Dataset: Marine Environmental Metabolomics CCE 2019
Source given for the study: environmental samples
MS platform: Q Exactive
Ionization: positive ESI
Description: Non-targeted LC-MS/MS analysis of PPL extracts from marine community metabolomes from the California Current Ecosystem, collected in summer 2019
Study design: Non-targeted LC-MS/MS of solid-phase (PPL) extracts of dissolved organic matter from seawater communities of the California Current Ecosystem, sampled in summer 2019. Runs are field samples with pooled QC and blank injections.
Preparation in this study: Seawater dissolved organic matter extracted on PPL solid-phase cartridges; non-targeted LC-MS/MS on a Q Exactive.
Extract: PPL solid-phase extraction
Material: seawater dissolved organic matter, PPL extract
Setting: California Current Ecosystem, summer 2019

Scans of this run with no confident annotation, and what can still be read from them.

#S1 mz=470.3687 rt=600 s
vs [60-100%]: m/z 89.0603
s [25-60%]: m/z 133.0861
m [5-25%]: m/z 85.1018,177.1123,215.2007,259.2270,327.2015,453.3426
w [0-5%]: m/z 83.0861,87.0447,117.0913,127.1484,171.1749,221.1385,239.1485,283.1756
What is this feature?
Tentatively CCCCCCCCCOCCOCCOCCOCCOCCOCCOCCO (C23H48O8, [M+NH4]+). Class: Organooxygen compounds.
Chance of each structure for C23H48O8 [M+NH4]+: CCCCCCCCCOCCOCCOCCOCCOCCOCCOCCO (62%); other (38%)

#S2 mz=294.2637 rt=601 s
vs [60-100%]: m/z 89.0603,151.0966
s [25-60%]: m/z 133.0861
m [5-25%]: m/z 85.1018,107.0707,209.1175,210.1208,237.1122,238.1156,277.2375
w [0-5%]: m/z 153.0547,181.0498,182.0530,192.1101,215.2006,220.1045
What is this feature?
Tentatively 2-[2-(2-nonoxyethoxy)ethoxy]ethanol, CCCCCCCCCOCCOCCOCCO (C15H32O4, [M+NH4]+). Class: Organooxygen compounds.
Chance of each structure for C15H32O4 [M+NH4]+: 2-[2-(2-nonoxyethoxy)ethoxy]ethanol, CCCCCCCCCOCCOCCOCCO (57%); 2-[2-[2-(7-methyloctoxy)ethoxy]ethoxy]ethanol, CC(C)CCCCCCOCCOCCOCCO (3%); other (40%)

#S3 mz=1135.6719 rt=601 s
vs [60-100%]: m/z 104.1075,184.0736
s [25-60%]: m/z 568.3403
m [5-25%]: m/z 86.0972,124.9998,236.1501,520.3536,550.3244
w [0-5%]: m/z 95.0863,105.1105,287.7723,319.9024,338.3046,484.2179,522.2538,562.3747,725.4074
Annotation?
Fragment formulas: 184.0736 C5H15NO4P+, 104.1075 C5H14NO+, 86.0972 C5H12N+. Ion formula probably C60H101N2O14P2+. Class: Glycerophospholipids.

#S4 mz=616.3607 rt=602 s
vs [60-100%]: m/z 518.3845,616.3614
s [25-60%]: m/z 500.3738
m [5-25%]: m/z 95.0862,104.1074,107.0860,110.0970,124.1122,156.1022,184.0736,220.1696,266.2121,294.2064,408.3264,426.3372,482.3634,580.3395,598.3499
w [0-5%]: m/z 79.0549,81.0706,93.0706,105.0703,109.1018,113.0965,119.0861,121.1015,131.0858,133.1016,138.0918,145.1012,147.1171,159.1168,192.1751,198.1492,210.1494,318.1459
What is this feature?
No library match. No formula scored well. Neutral losses: H3PO4 to 518.3845. Fragments with one fitting formula: 156.1022 C8H14NO2+, 124.1122 C8H14N+, 110.0970 C7H12N+, 107.0860 C8H11+, 95.0862 C7H11+.

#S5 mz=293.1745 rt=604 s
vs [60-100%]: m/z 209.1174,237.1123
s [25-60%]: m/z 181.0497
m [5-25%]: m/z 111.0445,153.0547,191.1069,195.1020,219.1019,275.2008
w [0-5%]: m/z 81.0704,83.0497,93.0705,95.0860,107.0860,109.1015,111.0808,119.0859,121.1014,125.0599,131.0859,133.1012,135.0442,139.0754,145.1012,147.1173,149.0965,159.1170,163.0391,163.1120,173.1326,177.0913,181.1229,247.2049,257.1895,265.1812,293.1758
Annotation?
Fragments: 237.1123 C13H17O4+, 209.1174 C12H17O3+, 181.0497 C9H9O4+. C17H25O4+; most likely C17H24O4 as [M+H]+. No structure assigned.

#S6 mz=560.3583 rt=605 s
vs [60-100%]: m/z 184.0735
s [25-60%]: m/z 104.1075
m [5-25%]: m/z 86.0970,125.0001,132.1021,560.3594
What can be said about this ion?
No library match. No formula scored well. Fragments with one fitting formula: 132.1021 C6H14NO2+, 104.1075 C5H14NO+, 86.0970 C5H12N+. Often a marker: 104.1075 (choline); isomers are possible.

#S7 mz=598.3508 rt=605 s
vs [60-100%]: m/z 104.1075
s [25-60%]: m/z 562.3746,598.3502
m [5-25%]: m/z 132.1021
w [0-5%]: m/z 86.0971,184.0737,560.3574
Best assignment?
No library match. No formula scored well. Neutral losses: HCl to 562.3746. Fragments with one fitting formula: 132.1021 C6H14NO2+, 104.1075 C5H14NO+. Often a marker: 104.1075 (choline); isomers are possible.

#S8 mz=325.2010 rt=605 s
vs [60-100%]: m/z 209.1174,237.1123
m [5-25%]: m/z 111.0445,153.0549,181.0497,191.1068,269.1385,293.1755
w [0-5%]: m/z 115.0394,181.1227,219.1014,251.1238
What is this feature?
Assigned ions: 237.1123 C13H17O4+, 209.1174 C12H17O3+. C18H29O5+; most likely C18H28O5 as [M+H]+. No structure assigned.

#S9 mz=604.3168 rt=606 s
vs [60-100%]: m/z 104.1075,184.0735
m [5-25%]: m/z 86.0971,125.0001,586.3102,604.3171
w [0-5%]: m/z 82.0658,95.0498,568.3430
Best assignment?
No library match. No formula scored well. Fragments with one fitting formula: 104.1075 C5H14NO+, 86.0971 C5H12N+. Often a marker: 104.1075 (choline); isomers are possible.

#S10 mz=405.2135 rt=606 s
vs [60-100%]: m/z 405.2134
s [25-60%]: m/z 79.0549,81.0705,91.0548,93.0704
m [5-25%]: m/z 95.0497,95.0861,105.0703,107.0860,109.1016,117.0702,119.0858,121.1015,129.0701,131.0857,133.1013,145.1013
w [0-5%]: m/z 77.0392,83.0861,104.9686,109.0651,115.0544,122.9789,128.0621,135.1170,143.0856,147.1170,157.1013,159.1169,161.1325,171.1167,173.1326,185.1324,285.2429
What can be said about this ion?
Ion formula probably C20H29N4O5+. The call may need more than this one scan.

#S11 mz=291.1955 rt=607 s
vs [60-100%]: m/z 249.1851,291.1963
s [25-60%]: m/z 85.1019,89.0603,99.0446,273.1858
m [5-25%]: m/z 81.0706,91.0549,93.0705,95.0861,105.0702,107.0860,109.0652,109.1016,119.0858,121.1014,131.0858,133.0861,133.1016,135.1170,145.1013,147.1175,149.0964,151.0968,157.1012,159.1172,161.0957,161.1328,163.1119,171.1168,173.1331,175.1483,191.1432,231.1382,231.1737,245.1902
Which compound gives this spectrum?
Fragments: 249.1851 C16H25O2+, 99.0446 C5H7O2+, 85.1019 C6H13+. C18H27O3+; most likely C18H26O3 as [M+H]+. No structure assigned.

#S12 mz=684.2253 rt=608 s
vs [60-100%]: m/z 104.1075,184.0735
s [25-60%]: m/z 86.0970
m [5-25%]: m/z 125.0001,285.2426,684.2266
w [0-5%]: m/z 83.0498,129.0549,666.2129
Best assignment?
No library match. Candidate ion formulas, none certain: C29H38N3O16+ (88% of fragment height); C32H39NNaO14+ (92% of fragment height). Fragments with one fitting formula: 104.1075 C5H14NO+, 86.0970 C5H12N+. Often a marker: 104.1075 (choline); isomers are possible.

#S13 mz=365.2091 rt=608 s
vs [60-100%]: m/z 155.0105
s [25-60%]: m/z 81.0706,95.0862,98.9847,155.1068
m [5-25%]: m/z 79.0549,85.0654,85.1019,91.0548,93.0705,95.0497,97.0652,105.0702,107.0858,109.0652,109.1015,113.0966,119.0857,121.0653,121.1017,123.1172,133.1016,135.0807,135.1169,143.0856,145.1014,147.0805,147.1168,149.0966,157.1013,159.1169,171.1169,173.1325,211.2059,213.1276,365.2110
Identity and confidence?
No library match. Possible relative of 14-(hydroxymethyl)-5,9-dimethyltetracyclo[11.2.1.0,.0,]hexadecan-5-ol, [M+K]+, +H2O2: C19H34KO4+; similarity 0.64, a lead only. Candidate ion formulas, none certain: C17H34O6P+ (93% of fragment height); C22H30NaO3+ (93% of fragment height). Fragments with one fitting formula: 155.1068 C9H15O2+, 113.0966 C7H13O+, 109.1015 C8H13+, 95.0862 C7H11+, 81.0706 C6H9+.

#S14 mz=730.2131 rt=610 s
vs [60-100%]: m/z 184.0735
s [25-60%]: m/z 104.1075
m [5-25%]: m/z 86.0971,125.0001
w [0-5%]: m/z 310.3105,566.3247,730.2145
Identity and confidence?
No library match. No formula scored well. Fragments with one fitting formula: 104.1075 C5H14NO+, 86.0971 C5H12N+. Often a marker: 104.1075 (choline); isomers are possible.

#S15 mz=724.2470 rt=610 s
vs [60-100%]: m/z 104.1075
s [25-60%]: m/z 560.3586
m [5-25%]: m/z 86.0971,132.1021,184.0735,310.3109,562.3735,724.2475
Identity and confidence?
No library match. No formula scored well. Fragments with one fitting formula: 132.1021 C6H14NO2+, 104.1075 C5H14NO+, 86.0971 C5H12N+. Often a marker: 104.1075 (choline); isomers are possible.

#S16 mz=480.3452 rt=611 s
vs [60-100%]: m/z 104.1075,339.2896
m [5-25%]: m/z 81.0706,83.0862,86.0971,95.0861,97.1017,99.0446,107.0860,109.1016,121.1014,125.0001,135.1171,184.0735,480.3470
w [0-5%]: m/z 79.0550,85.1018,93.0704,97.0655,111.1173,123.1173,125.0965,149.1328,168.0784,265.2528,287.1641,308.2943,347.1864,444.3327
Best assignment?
Peaks explained: 339.2896 C21H39O3+, 104.1075 C5H14NO+, 95.0861 C7H11+. Likely the lipid LPE O-19:1 (C24H50NO6P, [M+H]+).
